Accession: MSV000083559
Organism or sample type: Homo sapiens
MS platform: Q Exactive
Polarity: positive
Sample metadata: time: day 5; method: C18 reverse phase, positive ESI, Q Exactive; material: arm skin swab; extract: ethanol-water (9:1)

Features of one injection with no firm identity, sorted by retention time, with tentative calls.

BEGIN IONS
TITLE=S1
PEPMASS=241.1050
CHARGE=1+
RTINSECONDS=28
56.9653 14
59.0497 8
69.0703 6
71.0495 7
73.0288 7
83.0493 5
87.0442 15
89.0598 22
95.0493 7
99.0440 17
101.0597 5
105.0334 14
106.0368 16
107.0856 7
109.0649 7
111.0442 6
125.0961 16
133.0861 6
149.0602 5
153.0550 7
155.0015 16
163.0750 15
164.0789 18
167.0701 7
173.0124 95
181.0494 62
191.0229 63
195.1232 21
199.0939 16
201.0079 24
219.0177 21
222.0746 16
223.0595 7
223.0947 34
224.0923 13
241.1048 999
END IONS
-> Best ion formula, uncertain: C10H18NaO5+. Another ion of the same compound would help confirm this.

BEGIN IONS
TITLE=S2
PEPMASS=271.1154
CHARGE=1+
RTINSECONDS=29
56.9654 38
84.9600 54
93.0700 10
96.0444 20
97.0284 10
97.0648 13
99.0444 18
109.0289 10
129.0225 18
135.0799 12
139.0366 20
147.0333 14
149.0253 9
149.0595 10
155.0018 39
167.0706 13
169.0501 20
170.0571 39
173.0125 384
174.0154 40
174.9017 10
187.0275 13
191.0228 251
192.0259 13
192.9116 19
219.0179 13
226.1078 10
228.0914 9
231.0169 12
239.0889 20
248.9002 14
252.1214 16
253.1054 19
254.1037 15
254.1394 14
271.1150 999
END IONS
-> Best ion formula, uncertain: C11H20NaO6+. A better scan would help confirm this.

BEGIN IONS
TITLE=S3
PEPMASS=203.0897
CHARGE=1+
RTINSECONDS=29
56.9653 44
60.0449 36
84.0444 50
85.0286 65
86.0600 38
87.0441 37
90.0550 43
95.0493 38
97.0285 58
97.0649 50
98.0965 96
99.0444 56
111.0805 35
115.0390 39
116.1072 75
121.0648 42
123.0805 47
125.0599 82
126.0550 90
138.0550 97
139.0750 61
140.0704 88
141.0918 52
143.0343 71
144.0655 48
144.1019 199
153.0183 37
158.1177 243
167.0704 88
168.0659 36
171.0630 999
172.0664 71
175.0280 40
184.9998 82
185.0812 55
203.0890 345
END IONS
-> Likely formula C7H16O5 ([M+Na]+, ion C7H16NaO5+). A better scan would help confirm this. Confidence 0.90.
Annotated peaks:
203.0890: C7H16NaO5+ (precursor)
171.0630: C6H12NaO4+ loss of CH4O
125.0599: C7H9O2+ loss of H7NaO3
99.0444: C5H7O2+ loss of C2H9NaO3
97.0649: C6H9O+ loss of CH7NaO4
97.0285: C5H5O2+ loss of C2H11NaO3
85.0286: C4H5O2+ loss of C3H11NaO3
Candidates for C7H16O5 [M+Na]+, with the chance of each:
7% COC(CC(O)C(O)CO)OC (in silico)
4% COC(OC)C(O)C(O)C(C)O (in silico)
89% not listed

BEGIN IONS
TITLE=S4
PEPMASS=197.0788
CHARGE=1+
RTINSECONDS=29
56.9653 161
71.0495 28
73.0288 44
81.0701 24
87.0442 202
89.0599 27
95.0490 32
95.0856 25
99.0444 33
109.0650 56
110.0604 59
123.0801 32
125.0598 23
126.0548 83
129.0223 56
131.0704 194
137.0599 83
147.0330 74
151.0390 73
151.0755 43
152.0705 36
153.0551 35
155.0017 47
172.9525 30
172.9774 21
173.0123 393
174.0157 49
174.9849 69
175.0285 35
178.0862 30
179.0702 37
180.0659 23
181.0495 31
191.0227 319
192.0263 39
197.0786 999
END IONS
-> Best ion formula, uncertain: C8H14NaO4+. A better scan would help confirm this.

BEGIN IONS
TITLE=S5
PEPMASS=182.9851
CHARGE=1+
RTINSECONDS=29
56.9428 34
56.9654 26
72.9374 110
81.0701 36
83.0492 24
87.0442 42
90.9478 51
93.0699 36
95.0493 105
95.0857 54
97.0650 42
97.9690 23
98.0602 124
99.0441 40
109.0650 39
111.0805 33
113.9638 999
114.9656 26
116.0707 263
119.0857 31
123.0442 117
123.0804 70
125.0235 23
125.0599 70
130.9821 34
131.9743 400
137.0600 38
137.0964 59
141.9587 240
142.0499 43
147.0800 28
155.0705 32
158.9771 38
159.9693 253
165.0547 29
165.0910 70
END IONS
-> Reads as iron adduct ion (FeC5H7N2O2+). A better scan would help confirm this. Confidence 0.92.

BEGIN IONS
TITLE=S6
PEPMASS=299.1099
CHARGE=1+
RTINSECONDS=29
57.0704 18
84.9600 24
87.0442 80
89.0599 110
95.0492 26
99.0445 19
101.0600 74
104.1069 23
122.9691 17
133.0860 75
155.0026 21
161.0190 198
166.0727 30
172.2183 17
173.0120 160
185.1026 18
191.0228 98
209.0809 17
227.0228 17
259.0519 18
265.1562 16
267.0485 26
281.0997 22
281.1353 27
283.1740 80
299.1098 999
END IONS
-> Reads as calcium adduct ion (CaC12H23N2O2S+). Confidence 0.50.

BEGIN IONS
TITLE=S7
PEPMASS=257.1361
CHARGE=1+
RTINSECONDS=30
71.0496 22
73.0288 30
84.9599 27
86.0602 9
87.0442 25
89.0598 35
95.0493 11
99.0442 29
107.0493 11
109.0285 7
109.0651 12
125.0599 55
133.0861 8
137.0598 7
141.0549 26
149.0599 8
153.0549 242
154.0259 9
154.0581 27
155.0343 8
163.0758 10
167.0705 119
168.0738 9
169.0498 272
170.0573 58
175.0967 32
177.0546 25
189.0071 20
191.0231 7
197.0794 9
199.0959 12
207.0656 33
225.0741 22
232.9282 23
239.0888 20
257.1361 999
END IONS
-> By mass alone: 89.0598 C4H9O2+, 87.0442 C4H7O2+, 73.0288 C3H5O2+. No confident formula. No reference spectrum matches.

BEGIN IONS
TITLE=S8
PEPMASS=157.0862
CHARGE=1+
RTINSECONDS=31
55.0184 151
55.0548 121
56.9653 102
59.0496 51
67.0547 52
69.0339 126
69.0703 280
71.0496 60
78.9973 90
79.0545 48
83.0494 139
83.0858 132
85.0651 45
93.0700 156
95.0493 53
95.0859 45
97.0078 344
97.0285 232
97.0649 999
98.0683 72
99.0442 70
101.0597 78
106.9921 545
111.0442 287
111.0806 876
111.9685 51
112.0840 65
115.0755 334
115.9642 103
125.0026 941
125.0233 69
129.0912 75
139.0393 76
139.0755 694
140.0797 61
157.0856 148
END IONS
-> Likely formula C8H12O3 ([M+H]+, ion C8H13O3+). Confidence 0.76.
Annotated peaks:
157.0856: C8H13O3+ (precursor)
139.0755: C8H11O2+ loss of H2O
129.0912: C7H13O2+ loss of CO
115.0755: C6H11O2+ loss of C2H2O
111.0806: C7H11O+ loss of CH2O2
111.0442: C6H7O2+ loss of C2H6O
101.0597: C5H9O2+ loss of C3H4O
99.0442: C5H7O2+ loss of C3H6O
97.0649: C6H9O+ loss of C2H4O2
97.0285: C5H5O2+ loss of C3H8O
95.0859: C7H11+ loss of CH2O3
95.0493: C6H7O+ loss of C2H6O2
93.0700: C7H9+ loss of CH2O2 + H2O
85.0651: C5H9O+ loss of C3H4O2
83.0858: C6H11+ loss of C2H2O3
83.0494: C5H7O+ loss of C3H6O2
79.0545: C6H7+ loss of C2H6O3
71.0496: C4H7O+ loss of C4H6O2
69.0703: C5H9+ loss of C3H4O3
69.0339: C4H5O+ loss of C4H8O2
67.0547: C5H7+ loss of C3H6O3
59.0496: C3H7O+ loss of C5H6O2
55.0548: C4H7+ loss of C4H6O3
55.0184: C3H3O+ loss of C5H10O2
Candidates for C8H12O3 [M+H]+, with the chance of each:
4% 6-(2-oxopropyl)oxan-2-one, CC(=O)CC1CCCC(=O)O1
4% 5-butanoyloxolan-2-one, CCCC(=O)C1CCC(=O)O1
3% 3-(3-oxobutyl)oxolan-2-one, CC(=O)CCC1CCOC1=O
89% not listed

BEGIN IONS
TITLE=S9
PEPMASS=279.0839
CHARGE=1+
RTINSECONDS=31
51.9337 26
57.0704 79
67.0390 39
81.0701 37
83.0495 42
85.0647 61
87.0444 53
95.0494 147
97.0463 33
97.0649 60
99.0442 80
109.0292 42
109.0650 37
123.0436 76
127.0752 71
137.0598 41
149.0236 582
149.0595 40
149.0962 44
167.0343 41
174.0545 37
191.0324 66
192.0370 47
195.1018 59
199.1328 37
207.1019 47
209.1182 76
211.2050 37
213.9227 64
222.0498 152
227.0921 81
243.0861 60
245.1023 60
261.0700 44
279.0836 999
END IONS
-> Best ion formula, uncertain: C12H16NaO6+. Confidence 0.87.
Annotated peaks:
279.0836: C12H16NaO6+ (precursor)
243.0861: C11H15O6+ loss of CHNa
227.0921: C11H15O5+ loss of CHNaO
222.0498: C9H11NaO5+•
195.1018: C11H15O3+ loss of CHNaO3
191.0324: C8H8NaO4+ loss of C4H8O2
167.0343: C8H7O4+ loss of C4H9NaO2
149.0962: C10H13O+ loss of C2H3NaO5
149.0595: C9H9O2+ loss of C3H7NaO4
149.0236: C8H5O3+ loss of C4H11NaO3
137.0598: C8H9O2+ loss of C4H7NaO4
127.0752: C7H11O2+ loss of C5H5NaO4
123.0436: C7H7O2+ loss of C5H9NaO4
109.0650: C7H9O+ loss of C5H7NaO5
109.0292: C6H5O2+ loss of C6H11NaO4
99.0442: C5H7O2+ loss of C7H9NaO4
97.0649: C6H9O+ loss of C6H7NaO5
95.0494: C6H7O+ loss of C6H9NaO5
87.0444: C4H7O2+ loss of C8H9NaO4
85.0647: C5H9O+ loss of C7H7NaO5
83.0495: C5H7O+ loss of C7H9NaO5
81.0701: C6H9+ loss of C6H7NaO6
57.0704: C4H9+
Candidates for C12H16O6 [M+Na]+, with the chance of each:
25% phenylglucoside, OCC1OC(Oc2ccccc2)C(O)C(O)C1O
7% 2-(hydroxymethyl)-5-(4-methoxyphenoxy)oxolane-3,4-diol, COc1ccc(OC2OC(CO)C(O)C2O)cc1
4% 2-(hydroxymethyl)-5-(2-methoxyphenoxy)oxolane-3,4-diol, COc1ccccc1OC1OC(CO)C(O)C1O
3% 2-(hydroxymethyl)-5-(3-methoxyphenoxy)oxolane-3,4-diol, COc1cccc(OC2OC(CO)C(O)C2O)c1
61% not listed

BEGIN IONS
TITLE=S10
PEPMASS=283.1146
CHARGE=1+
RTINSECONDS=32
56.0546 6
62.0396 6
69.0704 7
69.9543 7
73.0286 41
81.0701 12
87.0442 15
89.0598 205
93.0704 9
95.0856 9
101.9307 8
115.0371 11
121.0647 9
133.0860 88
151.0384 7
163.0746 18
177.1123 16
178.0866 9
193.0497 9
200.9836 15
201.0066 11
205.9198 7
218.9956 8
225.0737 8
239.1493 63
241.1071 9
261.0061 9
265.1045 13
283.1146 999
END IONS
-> Best ion formula, uncertain: C12H20NaO6+. Confidence 0.52.
Annotated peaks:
283.1146: C12H20NaO6+ (precursor)
265.1045: C12H18NaO5+ loss of H2O
241.1071: C12H17O5+ loss of H3NaO
225.0737: C9H14NaO5+ loss of C3H6O
177.1123: C8H17O4+ loss of C4H3NaO2
163.0746: C10H11O2+ loss of C2H9NaO4
133.0860: C6H13O3+ loss of C6H7NaO3
121.0647: C8H9O+ loss of C4H11NaO5
115.0371: C3H8NaO3+ loss of C9H12O3
95.0856: C7H11+ loss of C5H9NaO6
93.0704: C7H9+ loss of C5H11NaO6
89.0598: C4H9O2+ loss of C8H11NaO4
87.0442: C4H7O2+ loss of C8H13NaO4
81.0701: C6H9+
73.0286: C3H5O2+

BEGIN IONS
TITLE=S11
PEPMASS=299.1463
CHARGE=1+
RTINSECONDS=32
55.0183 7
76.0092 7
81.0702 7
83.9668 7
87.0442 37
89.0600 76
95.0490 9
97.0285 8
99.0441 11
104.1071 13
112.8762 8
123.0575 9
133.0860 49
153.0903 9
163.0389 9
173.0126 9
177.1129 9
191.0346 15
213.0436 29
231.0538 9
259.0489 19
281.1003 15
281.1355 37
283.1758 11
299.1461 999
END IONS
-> Likely formula C13H24O6 ([M+Na]+, ion C13H24NaO6+). A better scan would help confirm this. Confidence 0.71.
Annotated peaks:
299.1461: C13H24NaO6+ (precursor)
281.1355: C13H22NaO5+ loss of H2O
177.1129: C8H17O4+ loss of C5H7NaO2
153.0903: C9H13O2+ loss of C4H11NaO4
133.0860: C6H13O3+ loss of C7H11NaO3
99.0441: C5H7O2+
97.0285: C5H5O2+
95.0490: C6H7O+
89.0600: C4H9O2+
87.0442: C4H7O2+
81.0702: C6H9+
55.0183: C3H3O+

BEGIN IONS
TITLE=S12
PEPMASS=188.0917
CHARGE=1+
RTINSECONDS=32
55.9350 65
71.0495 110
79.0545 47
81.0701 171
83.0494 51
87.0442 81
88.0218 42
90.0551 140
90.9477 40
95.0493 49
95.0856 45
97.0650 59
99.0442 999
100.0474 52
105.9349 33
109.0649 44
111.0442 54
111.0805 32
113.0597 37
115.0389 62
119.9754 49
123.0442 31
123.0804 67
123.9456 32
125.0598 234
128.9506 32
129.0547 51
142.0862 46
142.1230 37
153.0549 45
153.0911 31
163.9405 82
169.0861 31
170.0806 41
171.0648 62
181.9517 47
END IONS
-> Tentatively 2-(4-oxopentanoylamino)propanoic acid, CC(=O)CCC(=O)NC(C)C(=O)O (C8H13NO4, [M+H]+). Confidence 0.60.
Annotated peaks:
171.0648: C8H11O4+ loss of NH3
170.0806: C8H12NO3+ loss of H2O
153.0549: C8H9O3+ loss of H2O + NH3
142.0862: C7H12NO2+ loss of CH2O2
129.0547: C6H9O3+ loss of C2H5NO
125.0598: C7H9O2+ loss of CH5NO2
115.0389: C5H7O3+ loss of C3H7NO
111.0442: C6H7O2+ loss of C2H7NO2
109.0649: C7H9O+ loss of CH5NO3
99.0442: C5H7O2+ loss of C3H7NO2
97.0650: C6H9O+ loss of C2H5NO3
95.0856: C7H11+ loss of CH3NO4
95.0493: C6H7O+ loss of C2H7NO3
90.0551: C3H8NO2+ loss of C5H6O2
87.0442: C4H7O2+ loss of C4H7NO2
83.0494: C5H7O+ loss of C3H7NO3
81.0701: C6H9+ loss of C2H5NO4
79.0545: C6H7+ loss of C2H7NO4
71.0495: C4H7O+ loss of C4H7NO3
Candidates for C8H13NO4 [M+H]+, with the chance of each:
60% 2-(4-oxopentanoylamino)propanoic acid, CC(=O)CCC(=O)NC(C)C(=O)O
40% not listed

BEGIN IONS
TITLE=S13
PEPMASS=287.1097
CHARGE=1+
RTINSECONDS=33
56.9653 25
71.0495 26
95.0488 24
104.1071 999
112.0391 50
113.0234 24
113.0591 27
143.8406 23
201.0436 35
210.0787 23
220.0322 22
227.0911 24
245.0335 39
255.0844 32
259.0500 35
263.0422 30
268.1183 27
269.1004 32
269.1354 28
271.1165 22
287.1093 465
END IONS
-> By mass alone: 112.0391 C5H6NO2+, 104.1071 C5H14NO+. Commonly read as 104.1071 (choline), though other structures fit. No confident formula. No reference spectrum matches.

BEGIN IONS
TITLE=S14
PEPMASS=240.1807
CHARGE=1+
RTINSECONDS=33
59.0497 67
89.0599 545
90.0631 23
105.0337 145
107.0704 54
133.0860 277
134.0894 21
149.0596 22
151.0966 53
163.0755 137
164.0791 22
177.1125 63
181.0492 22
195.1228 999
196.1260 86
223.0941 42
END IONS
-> Likely 3,6,9,12-Tetraoxatetradecan-1-ol, CCOCCOCCOCCOCCO (C10H22O5, [M+NH4]+). Likely class: Organooxygen compounds. Confidence 0.72.
Annotated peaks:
195.1228: C8H19O5+ loss of C2H7N
177.1125: C8H17O4+ loss of C2H9NO
151.0966: C6H15O4+ loss of C4H11NO
107.0704: C4H11O3+ loss of C6H15NO2
89.0599: C4H9O2+ loss of C6H17NO3
59.0497: C3H7O+ loss of C7H19NO4
Candidates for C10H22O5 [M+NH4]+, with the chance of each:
72% 3,6,9,12-Tetraoxatetradecan-1-ol, CCOCCOCCOCCOCCO
28% not listed

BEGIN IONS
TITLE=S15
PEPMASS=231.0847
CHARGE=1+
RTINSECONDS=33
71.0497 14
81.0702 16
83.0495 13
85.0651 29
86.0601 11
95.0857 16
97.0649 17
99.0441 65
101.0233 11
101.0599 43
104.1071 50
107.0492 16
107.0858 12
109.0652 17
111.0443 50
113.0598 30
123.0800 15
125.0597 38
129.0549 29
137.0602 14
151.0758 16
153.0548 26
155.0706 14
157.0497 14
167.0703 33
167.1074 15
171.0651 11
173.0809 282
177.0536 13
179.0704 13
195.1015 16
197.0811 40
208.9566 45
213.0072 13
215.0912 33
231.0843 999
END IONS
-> Best ion formula, uncertain: C8H16NaO6+. A better scan would help confirm this. Confidence 0.72.
Annotated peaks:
231.0843: C8H16NaO6+ (precursor)
173.0809: C8H13O4+ loss of H3NaO2
171.0651: C8H11O4+ loss of H5NaO2
157.0497: C7H9O4+ loss of CH7NaO2
155.0706: C8H11O3+ loss of H5NaO3
153.0548: C8H9O3+ loss of H7NaO3
137.0602: C8H9O2+ loss of H7NaO4
129.0549: C6H9O3+ loss of C2H7NaO3
125.0597: C7H9O2+ loss of CH7NaO4
123.0800: C8H11O+ loss of H5NaO5
113.0598: C6H9O2+ loss of C2H7NaO4
111.0443: C6H7O2+ loss of C2H9NaO4
109.0652: C7H9O+ loss of CH7NaO5
107.0492: C7H7O+ loss of CH9NaO5
101.0599: C5H9O2+ loss of C3H7NaO4
101.0233: C4H5O3+ loss of C4H11NaO3
99.0441: C5H7O2+ loss of C3H9NaO4
97.0649: C6H9O+ loss of C2H7NaO5
95.0857: C7H11+ loss of CH5NaO6
85.0651: C5H9O+ loss of C3H7NaO5
83.0495: C5H7O+ loss of C3H9NaO5
81.0702: C6H9+ loss of C2H7NaO6
71.0497: C4H7O+ loss of C4H9NaO5
